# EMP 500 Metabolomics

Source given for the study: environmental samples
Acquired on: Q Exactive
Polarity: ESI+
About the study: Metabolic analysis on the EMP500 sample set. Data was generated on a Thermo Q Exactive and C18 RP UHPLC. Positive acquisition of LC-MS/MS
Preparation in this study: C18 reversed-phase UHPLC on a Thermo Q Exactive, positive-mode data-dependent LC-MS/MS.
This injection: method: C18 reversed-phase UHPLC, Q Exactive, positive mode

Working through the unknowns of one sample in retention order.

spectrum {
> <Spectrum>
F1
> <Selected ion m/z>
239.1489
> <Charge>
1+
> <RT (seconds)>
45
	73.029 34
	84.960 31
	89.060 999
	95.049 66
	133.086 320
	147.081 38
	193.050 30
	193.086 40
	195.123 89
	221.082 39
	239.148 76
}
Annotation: [M+H]+ of C10H22O6; best candidate, uncertain: pentaethylene glycol, OCCOCCOCCOCCOCCO.
Assigned peaks: 89.060 = C4H9O2+; 95.049 = C6H7O+; 195.123 = C8H19O5+ (C2H4O lost); 239.148 = precursor
Ranked candidates for C10H22O6 [M+H]+: pentaethylene glycol, OCCOCCOCCOCCOCCO, p=60%; 2-[2-[1-[2-(2-hydroxyethoxy)ethoxy]ethoxy]ethoxy]ethanol, CC(OCCOCCO)OCCOCCO, p=4%; other, p=36%

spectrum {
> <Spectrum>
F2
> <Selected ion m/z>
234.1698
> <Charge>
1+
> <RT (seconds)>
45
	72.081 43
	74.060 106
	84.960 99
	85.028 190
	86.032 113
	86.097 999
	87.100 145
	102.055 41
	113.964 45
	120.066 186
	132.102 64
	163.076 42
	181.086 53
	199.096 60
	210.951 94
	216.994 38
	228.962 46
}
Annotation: Likely formula C11H23NO4 ([M+H]+, ion C11H24NO4+). Likely class: Carboxylic acids and derivatives.
Assigned peaks: 72.081 = C4H10N+; 74.060 = C3H8NO+; 85.028 = C4H5O2+; 86.097 = C5H12N+; 102.055 = C4H8NO2+; 120.066 = C4H10NO3+; 132.102 = C6H14NO2+

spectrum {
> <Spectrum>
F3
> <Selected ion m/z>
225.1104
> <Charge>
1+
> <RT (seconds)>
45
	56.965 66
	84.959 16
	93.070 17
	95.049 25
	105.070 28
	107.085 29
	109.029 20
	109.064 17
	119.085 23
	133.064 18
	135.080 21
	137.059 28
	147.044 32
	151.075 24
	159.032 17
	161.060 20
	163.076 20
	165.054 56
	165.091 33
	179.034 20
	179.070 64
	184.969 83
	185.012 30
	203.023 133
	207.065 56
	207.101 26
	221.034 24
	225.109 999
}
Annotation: Ion formula probably C10H18NaO4+. This spectrum alone may not be enough to confirm it.

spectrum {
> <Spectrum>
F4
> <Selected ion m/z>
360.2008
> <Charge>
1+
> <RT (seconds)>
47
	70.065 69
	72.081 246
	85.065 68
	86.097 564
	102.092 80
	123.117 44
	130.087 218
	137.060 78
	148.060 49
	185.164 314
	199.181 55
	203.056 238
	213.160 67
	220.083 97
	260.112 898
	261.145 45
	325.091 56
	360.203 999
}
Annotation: Ion formula probably C17H30NO7+. This scan alone may not settle the call.
Assigned peaks: 70.065 = C4H8N+; 72.081 = C4H10N+; 85.065 = C5H9O+; 86.097 = C5H12N+; 102.092 = C5H12NO+; 130.087 = C6H12NO2+; 137.060 = C8H9O2+; 148.060 = C5H10NO4+; 203.056 = C8H11O6+; 220.083 = C8H14NO6+; 260.112 = C11H18NO6+; 360.203 = precursor

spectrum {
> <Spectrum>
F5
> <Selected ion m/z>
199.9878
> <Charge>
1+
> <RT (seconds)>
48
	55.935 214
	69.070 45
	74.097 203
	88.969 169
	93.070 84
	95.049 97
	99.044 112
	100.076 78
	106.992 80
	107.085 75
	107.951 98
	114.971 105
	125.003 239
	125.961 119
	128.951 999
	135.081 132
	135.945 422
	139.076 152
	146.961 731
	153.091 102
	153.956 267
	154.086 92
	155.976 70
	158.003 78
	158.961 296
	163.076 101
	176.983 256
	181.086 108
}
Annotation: Reads as inorganic or metal-containing ion.

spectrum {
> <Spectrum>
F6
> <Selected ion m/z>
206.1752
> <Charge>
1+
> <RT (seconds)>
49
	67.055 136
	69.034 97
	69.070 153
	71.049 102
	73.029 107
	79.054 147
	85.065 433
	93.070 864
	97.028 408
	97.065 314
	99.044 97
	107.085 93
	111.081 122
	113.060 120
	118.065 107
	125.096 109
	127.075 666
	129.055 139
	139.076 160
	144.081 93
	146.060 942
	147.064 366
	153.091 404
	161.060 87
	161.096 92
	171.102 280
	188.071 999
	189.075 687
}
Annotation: Ion formula probably C10H24NO3+. Some main peaks are unassigned, so the spectrum may be mixed.

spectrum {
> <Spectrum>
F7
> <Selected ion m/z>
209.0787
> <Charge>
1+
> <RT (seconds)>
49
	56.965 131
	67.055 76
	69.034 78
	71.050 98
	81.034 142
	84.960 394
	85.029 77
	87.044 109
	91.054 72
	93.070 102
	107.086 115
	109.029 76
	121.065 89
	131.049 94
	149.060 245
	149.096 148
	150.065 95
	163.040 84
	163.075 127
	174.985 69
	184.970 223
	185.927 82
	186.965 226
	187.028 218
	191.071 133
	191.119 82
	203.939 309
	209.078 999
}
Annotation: Ion formula probably C9H14NaO4+. This ion alone may not settle the call.

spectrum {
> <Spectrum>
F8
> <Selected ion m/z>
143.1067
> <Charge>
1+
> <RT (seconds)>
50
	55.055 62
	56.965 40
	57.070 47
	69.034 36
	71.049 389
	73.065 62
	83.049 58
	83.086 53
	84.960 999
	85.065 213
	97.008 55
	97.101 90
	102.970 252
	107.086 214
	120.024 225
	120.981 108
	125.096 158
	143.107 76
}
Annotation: Composition C8H15O2+; not identified further. Some main peaks are unassigned, so the spectrum may be mixed.

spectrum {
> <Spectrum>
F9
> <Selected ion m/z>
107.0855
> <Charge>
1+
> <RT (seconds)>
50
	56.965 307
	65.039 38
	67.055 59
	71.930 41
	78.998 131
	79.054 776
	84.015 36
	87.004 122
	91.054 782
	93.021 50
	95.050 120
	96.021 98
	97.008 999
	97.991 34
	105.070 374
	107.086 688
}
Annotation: Composition C8H11+; not identified further.

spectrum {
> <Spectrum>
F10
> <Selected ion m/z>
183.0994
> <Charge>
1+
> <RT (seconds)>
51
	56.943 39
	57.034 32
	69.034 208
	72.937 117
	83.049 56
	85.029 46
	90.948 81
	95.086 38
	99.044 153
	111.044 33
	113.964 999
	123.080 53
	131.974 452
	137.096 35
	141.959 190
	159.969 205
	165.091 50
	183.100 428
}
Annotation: Ion formula probably C6H11N6O+. This spectrum alone may not be enough to confirm it. Some main peaks are unassigned, so the spectrum may be mixed.

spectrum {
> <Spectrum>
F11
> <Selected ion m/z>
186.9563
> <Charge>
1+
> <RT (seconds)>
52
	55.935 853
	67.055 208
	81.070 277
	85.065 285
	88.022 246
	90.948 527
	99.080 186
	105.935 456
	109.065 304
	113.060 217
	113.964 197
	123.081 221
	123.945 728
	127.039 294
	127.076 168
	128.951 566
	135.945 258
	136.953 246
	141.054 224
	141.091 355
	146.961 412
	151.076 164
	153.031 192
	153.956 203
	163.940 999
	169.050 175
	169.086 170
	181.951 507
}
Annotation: Reads as inorganic or metal-containing ion.

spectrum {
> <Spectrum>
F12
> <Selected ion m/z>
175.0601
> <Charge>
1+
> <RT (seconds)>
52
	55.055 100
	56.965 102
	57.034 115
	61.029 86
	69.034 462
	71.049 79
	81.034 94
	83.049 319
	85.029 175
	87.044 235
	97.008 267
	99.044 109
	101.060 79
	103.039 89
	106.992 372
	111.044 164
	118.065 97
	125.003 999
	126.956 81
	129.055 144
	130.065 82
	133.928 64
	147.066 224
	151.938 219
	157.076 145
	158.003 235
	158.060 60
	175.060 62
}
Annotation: Composition C7H11O5+; not identified further. Some main peaks are unassigned, so the spectrum may be mixed.

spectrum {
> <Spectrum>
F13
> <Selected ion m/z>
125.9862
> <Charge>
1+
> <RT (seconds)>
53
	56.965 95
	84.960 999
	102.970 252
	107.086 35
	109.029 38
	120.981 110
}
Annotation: Reads as calcium adduct ion (CaC3H4NO2+).

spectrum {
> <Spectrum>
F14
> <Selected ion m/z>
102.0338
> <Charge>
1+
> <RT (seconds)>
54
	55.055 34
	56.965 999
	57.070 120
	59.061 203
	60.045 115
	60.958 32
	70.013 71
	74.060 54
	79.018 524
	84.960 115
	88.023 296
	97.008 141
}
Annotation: No annotation.

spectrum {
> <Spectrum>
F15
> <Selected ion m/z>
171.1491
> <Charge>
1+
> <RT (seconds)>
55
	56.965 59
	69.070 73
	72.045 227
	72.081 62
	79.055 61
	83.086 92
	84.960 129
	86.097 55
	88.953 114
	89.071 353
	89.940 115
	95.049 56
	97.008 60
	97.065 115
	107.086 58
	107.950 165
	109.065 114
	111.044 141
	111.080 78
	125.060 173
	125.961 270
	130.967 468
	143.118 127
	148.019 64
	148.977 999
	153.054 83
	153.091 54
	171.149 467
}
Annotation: Ion formula probably C9H19N2O+. Some main peaks are unassigned, so the spectrum may be mixed.
